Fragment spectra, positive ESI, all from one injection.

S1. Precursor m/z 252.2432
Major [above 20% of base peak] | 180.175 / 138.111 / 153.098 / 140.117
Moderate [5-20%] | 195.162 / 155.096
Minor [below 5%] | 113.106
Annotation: Likely formula C15H29N3 ([M+H]+, ion C15H30N3+). A better scan would help confirm this. (p = 0.70). Retention 36.0 min.
Peak formulas, by exact mass: 180.175 C12H22N+ (C3H8N2 lost); 140.117 C7H14N3+

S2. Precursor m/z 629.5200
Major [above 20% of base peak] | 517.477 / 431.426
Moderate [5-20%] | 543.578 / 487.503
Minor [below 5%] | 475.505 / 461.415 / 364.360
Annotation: Reads as inorganic or metal-containing ion. A better scan would help confirm this. (p = 0.78). Retention 36.0 min.

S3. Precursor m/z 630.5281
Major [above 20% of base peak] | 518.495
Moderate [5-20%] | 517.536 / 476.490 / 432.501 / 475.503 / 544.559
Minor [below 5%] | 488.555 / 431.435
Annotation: Reads as inorganic or metal-containing ion. A better scan would help confirm this. (p = 0.76). Retention 36.0 min.

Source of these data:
Species: Homo sapiens
MS platform: LTQ Orbitrap Velos
Preparation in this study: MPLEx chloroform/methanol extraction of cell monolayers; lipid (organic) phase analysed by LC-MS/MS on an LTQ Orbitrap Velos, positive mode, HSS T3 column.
Time: 0 h
Method: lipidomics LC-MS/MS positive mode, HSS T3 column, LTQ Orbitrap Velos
Material: primary human airway epithelial cells
Treatment: icMERS-CoV infection
Title: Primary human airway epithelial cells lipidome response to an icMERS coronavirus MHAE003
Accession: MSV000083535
